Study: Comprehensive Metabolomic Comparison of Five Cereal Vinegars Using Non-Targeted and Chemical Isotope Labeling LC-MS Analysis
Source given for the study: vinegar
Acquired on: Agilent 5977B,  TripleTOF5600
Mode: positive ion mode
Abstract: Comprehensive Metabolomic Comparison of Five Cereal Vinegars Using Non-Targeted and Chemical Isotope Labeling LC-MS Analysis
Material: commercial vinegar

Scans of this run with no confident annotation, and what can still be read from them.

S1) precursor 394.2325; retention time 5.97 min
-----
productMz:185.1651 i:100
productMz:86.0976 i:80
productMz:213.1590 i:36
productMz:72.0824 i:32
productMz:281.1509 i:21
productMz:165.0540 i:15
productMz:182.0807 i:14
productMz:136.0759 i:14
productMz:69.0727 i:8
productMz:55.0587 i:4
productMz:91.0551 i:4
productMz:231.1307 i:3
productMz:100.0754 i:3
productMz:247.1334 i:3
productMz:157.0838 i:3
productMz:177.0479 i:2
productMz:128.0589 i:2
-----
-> Tentatively Leu-Val-Tyr, CC(C)CC(N)C(=O)NC(C(=O)NC(Cc1ccc(O)cc1)C(=O)O)C(C)C or a related isomer (C20H31N3O5, [M+H]+). Likely class: Polypeptides. Estimated probability 0.52.
Peak formulas, by exact mass: 86.0976 C5H12N+; 91.0551 C7H7+; 136.0759 C8H10NO+; 182.0807 C9H12NO3+; 185.1651 C10H21N2O+; 213.1590 C11H21N2O2+ (C9H11NO3 lost); 281.1509 C14H21N2O4+ (C6H11NO lost)
Ranked candidates for C20H31N3O5 [M+H]+: Leu-Val-Tyr, CC(C)CC(N)C(=O)NC(C(=O)NC(Cc1ccc(O)cc1)C(=O)O)C(C)C: 0.37; Ile-Val-Tyr, CCC(C)C(N)C(=O)NC(C(=O)NC(Cc1ccc(O)cc1)C(=O)O)C(C)C: 0.12; none of these: 0.51

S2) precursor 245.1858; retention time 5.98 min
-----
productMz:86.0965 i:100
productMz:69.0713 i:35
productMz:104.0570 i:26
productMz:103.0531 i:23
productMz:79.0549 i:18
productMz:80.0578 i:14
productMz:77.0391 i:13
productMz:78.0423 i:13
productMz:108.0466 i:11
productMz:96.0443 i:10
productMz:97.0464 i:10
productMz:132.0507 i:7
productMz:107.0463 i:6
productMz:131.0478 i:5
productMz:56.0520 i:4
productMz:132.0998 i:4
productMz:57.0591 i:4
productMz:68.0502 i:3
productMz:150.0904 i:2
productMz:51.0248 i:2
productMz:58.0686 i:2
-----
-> Likely formula C12H24N2O3 ([M+H]+, ion C12H25N2O3+). Likely class: Carboxylic acids and derivatives. This scan alone may not settle the call. Estimated probability 0.78.
Peak formulas, by exact mass: 77.0391 C6H5+ (C6H20N2O3 lost); 79.0549 C6H7+ (C6H18N2O3 lost); 86.0965 C5H12N+ (C7H13NO3 lost); 96.0443 C5H6NO+ (C7H19NO2 lost); 107.0463 C2H7N2O3+ (C10H18 lost)
Ranked candidates for C12H24N2O3 [M+H]+: H-Leu-Ile-OH, CCC(C)C(NC(=O)C(N)CC(C)C)C(=O)O: 0.04; Leucylleucine, CC(C)CC(N)C(=O)NC(CC(C)C)C(=O)O: 0.03; H-Ile-Leu-OH, CCC(C)C(N)C(=O)NC(CC(C)C)C(=O)O: 0.03; none of these: 0.90

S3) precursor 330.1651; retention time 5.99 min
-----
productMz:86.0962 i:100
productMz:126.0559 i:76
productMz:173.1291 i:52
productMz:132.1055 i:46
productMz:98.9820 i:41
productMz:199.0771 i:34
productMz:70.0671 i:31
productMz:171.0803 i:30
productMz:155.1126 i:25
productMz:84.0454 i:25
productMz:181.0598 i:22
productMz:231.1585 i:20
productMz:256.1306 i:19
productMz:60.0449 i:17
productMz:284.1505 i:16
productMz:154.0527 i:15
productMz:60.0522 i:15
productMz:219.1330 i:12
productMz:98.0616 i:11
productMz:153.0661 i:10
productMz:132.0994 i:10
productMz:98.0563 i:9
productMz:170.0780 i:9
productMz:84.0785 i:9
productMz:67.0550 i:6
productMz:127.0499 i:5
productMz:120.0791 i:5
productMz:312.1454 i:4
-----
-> Tentative composition C14H24N3O6+. Estimated probability 0.59.
Peak formulas, by exact mass: 60.0449 C2H6NO+; 67.0550 C5H7+; 84.0454 C4H6NO+; 86.0962 C5H12N+; 126.0559 C6H8NO2+; 127.0499 C5H7N2O2+; 153.0661 C7H9N2O2+ (C7H15NO4 lost); 154.0527 C10H6N2+•; 170.0780 C3H12N3O5+ (C11H12O lost); 171.0803 C12H11O+ (C2H13N3O5 lost); 173.1291 C8H17N2O2+ (C6H7NO4 lost); 199.0771 C13H11O2+ (CH13N3O4 lost); 219.1330 C9H19N2O4+ (C5H5NO2 lost); 256.1306 C11H18N3O4+ (C3H6O2 lost)

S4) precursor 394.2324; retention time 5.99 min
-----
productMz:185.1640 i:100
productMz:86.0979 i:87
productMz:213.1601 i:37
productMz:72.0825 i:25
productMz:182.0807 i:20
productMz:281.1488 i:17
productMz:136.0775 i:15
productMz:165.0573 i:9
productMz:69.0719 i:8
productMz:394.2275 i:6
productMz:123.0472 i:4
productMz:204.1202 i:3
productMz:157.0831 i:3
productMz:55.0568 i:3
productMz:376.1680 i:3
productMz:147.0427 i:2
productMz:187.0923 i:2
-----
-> Tentatively Leu-Val-Tyr, CC(C)CC(N)C(=O)NC(C(=O)NC(Cc1ccc(O)cc1)C(=O)O)C(C)C or a related isomer (C20H31N3O5, [M+H]+). Likely class: Polypeptides. This scan alone may not settle the call. Estimated probability 0.50.
Peak formulas, by exact mass: 182.0807 C9H12NO3+; 185.1640 C10H21N2O+; 213.1601 C11H21N2O2+ (C9H11NO3 lost); 281.1488 C14H21N2O4+ (C6H11NO lost)

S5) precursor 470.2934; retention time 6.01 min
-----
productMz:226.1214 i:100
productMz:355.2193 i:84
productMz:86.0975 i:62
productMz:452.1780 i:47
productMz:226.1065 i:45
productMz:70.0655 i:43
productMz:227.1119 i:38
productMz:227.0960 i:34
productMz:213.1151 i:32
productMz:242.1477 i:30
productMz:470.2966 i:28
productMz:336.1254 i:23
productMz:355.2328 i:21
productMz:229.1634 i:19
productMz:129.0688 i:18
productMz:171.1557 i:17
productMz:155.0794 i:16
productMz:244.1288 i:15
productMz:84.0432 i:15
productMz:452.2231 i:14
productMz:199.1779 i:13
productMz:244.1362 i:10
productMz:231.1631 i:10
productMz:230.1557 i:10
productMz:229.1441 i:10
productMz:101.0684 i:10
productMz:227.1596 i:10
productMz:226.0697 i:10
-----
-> Tentative composition C22H40N5O6+. This scan alone may not settle the call. Estimated probability 0.74.
Peak formulas, by exact mass: 70.0655 C4H8N+; 86.0975 C5H12N+; 213.1151 C12H13N4+; 227.0960 C14H13NO2+•; 230.1557 C15H20NO+; 242.1477 C6H20N5O5+; 244.1288 C10H18N3O4+; 355.2328 C17H31N4O4+ (C5H9NO2 lost); 470.2966 C22H40N5O6+ precursor

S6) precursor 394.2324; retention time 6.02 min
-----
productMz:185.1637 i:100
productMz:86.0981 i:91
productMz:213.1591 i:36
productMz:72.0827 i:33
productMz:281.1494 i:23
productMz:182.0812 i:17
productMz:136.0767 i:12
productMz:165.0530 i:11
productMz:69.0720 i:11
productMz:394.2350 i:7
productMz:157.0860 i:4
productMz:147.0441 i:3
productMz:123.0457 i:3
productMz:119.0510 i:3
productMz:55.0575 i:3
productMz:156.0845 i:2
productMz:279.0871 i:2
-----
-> Tentative composition C20H32N3O5+. This scan alone may not settle the call.

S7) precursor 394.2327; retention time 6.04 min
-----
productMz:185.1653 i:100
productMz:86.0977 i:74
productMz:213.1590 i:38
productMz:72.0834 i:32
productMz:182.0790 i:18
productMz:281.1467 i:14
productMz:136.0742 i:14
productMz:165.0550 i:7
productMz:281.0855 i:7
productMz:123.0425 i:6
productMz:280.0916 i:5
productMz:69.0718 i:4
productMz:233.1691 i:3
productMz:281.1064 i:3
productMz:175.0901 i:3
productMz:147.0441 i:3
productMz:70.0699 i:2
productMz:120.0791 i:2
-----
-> Tentatively Leu-Val-Tyr, CC(C)CC(N)C(=O)NC(C(=O)NC(Cc1ccc(O)cc1)C(=O)O)C(C)C or a related isomer (C20H31N3O5, [M+H]+). Likely class: Polypeptides. Estimated probability 0.52.
Peak formulas, by exact mass: 86.0977 C5H12N+; 165.0550 C9H9O3+; 182.0790 C4H12N3O5+; 185.1653 C10H21N2O+; 213.1590 C11H21N2O2+ (C9H11NO3 lost); 280.0916 C12H14N3O5+ (C8H18 lost)
Ranked candidates for C20H31N3O5 [M+H]+: Leu-Val-Tyr, CC(C)CC(N)C(=O)NC(C(=O)NC(Cc1ccc(O)cc1)C(=O)O)C(C)C: 0.37; Ile-Val-Tyr, CCC(C)C(N)C(=O)NC(C(=O)NC(Cc1ccc(O)cc1)C(=O)O)C(C)C: 0.12; none of these: 0.51

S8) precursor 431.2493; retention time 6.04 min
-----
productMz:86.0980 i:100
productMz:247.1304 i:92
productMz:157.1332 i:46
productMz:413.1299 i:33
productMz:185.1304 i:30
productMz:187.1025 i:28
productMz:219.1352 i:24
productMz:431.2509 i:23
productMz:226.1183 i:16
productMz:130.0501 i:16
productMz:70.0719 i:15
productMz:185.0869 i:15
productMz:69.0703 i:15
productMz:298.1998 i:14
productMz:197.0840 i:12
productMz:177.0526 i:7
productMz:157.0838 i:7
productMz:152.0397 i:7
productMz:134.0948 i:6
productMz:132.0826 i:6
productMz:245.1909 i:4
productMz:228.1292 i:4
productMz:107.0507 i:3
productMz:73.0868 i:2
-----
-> By mass alone: 130.0501 C5H8NO3+, 69.0703 C5H9+.

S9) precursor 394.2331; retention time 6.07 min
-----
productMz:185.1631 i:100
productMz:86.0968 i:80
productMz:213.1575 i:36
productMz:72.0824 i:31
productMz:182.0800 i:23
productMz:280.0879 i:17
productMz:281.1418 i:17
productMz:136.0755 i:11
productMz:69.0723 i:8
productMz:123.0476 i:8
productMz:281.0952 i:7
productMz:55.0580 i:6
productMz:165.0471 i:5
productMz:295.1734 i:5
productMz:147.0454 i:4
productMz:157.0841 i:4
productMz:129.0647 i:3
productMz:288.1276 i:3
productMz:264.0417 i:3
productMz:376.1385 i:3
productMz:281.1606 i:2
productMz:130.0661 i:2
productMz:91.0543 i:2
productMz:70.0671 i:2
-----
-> Ion formula C20H32N3O5+; adduct and structure open. This scan alone may not settle the call.

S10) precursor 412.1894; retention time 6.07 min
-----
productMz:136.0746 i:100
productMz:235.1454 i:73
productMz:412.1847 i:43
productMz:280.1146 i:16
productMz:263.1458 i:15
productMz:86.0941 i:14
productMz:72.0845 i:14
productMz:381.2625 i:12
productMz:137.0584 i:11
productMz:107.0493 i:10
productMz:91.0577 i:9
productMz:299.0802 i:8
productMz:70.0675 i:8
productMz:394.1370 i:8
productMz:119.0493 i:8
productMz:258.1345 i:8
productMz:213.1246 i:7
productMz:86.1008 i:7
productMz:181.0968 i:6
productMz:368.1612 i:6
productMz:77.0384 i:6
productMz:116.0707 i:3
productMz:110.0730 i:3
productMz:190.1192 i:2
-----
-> Likely formula C19H29N3O5S ([M+H]+, ion C19H30N3O5S+).

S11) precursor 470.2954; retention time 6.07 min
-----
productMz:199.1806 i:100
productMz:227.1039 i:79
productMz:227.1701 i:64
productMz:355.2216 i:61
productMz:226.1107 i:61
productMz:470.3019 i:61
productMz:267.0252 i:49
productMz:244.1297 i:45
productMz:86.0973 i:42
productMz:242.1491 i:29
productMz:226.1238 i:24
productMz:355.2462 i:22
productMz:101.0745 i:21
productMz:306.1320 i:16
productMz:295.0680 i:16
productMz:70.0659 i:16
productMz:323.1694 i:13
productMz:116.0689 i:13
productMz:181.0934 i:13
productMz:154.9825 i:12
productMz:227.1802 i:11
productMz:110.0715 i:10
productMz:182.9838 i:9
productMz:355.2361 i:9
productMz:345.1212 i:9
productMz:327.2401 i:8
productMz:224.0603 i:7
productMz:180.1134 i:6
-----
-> Likely formula C22H39N5O6 ([M+H]+, ion C22H40N5O6+). This scan alone may not settle the call. Estimated probability 0.79.
Peak formulas, by exact mass: 70.0659 C4H8N+; 86.0973 C5H12N+; 110.0715 C5H8N3+; 180.1134 C9H14N3O+; 181.0934 C4H13N4O4+; 199.1806 C11H23N2O+; 226.1238 C15H16NO+; 227.1039 C10H15N2O4+; 227.1802 C17H23+; 242.1491 C11H20N3O3+; 244.1297 C10H18N3O4+; 327.2401 C16H31N4O3+ (C6H9NO3 lost); 355.2361 C17H31N4O4+ (C5H9NO2 lost); 355.2462 C18H33N3O4+•; 470.3019 C22H40N5O6+ precursor

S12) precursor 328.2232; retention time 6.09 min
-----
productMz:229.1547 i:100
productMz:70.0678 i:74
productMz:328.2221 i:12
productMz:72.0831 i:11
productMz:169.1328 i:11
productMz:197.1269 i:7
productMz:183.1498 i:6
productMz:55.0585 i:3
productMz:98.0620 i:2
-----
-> Likely formula C16H29N3O4 ([M+H]+, ion C16H30N3O4+). This scan alone may not settle the call. Estimated probability 0.77.
Peak formulas, by exact mass: 183.1498 C10H19N2O+ (C6H11NO3 lost); 229.1547 C11H21N2O3+ (C5H9NO lost); 328.2221 C16H30N3O4+ precursor
Ranked candidates for C16H29N3O4 [M+H]+: Ile-Pro-Val, CCC(C)C(N)C(=O)N1CCCC1C(=O)NC(C(=O)O)C(C)C: 0.20; Leu-Pro-Val, CC(C)CC(N)C(=O)N1CCCC1C(=O)NC(C(=O)O)C(C)C: 0.07; CCC(C)C(NC(=O)C1CCCN1C(=O)C(N)C(C)C)C(=O)O: 0.03; none of these: 0.70

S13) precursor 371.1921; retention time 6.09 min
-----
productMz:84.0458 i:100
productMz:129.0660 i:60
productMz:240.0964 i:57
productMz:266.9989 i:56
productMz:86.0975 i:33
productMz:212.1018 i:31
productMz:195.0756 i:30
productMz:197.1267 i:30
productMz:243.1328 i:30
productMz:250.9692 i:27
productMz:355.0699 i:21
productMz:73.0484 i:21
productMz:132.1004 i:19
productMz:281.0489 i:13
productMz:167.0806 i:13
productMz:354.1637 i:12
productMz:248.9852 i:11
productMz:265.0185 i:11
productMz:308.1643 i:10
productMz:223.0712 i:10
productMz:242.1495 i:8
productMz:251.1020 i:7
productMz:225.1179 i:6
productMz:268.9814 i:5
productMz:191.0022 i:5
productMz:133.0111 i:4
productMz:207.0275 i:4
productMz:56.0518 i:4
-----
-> By mass alone: 129.0660 C5H9N2O2+, 86.0975 C5H12N+. Often a marker: 86.0975 (leucine or isoleucine immonium); isomers are possible.

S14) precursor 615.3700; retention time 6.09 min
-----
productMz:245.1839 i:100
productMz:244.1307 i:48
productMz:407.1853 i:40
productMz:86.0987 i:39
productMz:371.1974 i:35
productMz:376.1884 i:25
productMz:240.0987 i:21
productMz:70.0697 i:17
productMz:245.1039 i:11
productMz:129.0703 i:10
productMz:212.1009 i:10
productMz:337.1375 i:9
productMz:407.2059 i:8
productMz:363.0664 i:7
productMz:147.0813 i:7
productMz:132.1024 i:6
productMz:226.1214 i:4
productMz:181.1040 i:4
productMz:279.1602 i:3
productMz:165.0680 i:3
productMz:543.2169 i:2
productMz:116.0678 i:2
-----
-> Likely formula C28H50N6O9 ([M+H]+, ion C28H51N6O9+). This scan alone may not settle the call. Estimated probability 0.71.
Peak formulas, by exact mass: 129.0703 C10H9+; 132.1024 C6H14NO2+; 147.0813 C10H11O+; 240.0987 C10H14N3O4+; 244.1307 C10H18N3O4+; 337.1375 C11H21N4O8+; 371.1974 C18H29NO7+•; 376.1884 C21H28O6+•
Ranked candidates for C28H50N6O9 [M+H]+: CC(C)CC(N)C(=O)NC(CCC(=O)O)C(=O)NC(CCC(N)=O)C(=O)NC(CC(C)C)C(=O)NC(CC(C)C)C(=O)O: 0.25; none of these: 0.75

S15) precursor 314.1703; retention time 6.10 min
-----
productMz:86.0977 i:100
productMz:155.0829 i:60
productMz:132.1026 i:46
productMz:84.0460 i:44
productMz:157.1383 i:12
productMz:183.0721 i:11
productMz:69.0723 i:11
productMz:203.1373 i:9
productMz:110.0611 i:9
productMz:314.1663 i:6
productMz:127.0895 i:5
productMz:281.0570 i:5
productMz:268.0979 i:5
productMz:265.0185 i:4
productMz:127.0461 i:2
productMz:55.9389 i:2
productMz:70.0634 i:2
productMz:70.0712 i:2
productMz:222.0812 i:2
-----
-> By mass alone: 110.0611 C6H8NO+, 86.0977 C5H12N+. Often a marker: 86.0977 (leucine or isoleucine immonium); isomers are possible.

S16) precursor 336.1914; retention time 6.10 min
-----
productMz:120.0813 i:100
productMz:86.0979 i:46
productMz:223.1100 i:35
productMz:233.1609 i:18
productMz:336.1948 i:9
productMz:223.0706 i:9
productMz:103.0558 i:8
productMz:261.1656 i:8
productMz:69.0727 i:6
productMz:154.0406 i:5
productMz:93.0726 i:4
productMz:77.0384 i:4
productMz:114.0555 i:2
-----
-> Tentatively Leu-Phe-Gly, CC(C)CC(N)C(=O)NC(Cc1ccccc1)C(=O)NCC(=O)O or a related isomer (C17H25N3O4, [M+H]+). Likely class: Polypeptides. This scan alone may not settle the call. Estimated probability 0.52.
Peak formulas, by exact mass: 120.0813 C8H10N+; 223.0706 C10H11N2O4+ (C7H15N lost); 223.1100 C14H13N3+•; 336.1948 C17H26N3O4+ precursor
Ranked candidates for C17H25N3O4 [M+H]+: Leu-Phe-Gly, CC(C)CC(N)C(=O)NC(Cc1ccccc1)C(=O)NCC(=O)O: 0.34; Ile-Phe-Gly, CCC(C)C(N)C(=O)NC(Cc1ccccc1)C(=O)NCC(=O)O: 0.06; none of these: 0.60

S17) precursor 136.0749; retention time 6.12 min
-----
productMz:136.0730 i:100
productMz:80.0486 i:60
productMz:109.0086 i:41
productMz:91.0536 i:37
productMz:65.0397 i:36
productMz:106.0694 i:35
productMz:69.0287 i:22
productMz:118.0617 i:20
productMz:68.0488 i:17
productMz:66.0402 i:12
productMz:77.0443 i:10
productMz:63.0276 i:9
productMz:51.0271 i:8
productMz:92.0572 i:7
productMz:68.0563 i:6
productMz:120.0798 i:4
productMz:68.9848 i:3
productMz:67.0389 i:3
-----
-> Mass differences fit CH3NO to 91.0536. By mass alone: 65.0397 C5H5+.

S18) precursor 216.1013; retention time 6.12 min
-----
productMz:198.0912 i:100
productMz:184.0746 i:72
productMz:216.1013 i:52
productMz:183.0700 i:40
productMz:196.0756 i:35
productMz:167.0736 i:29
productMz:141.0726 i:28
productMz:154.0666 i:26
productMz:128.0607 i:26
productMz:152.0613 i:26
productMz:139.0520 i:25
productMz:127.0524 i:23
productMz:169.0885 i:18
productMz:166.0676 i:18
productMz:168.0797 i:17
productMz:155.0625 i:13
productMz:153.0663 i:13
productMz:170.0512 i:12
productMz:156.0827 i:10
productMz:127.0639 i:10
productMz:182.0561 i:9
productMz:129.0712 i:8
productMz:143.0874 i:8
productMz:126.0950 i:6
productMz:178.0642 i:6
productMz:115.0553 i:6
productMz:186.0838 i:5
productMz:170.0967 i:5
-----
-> Mass differences fit H2O to 198.0912. By mass alone: 129.0712 C10H9+, 115.0553 C9H7+.

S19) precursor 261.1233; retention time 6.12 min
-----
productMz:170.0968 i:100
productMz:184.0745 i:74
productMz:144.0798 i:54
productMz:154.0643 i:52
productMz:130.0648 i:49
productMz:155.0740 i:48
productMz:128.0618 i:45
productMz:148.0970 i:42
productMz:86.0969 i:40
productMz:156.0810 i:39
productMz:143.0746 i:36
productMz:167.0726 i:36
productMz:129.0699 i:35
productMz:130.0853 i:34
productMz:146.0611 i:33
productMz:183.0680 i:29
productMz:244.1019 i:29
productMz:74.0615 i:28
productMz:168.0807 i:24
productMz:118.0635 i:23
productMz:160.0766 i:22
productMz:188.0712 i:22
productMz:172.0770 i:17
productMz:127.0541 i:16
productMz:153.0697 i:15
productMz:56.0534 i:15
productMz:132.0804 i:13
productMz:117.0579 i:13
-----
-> Mass differences fit C5H7NO3 to 132.0804. By mass alone: 170.0968 C12H12N+, 156.0810 C11H10N+, 129.0699 C10H9+, 127.0541 C10H7+, 86.0969 C5H12N+.
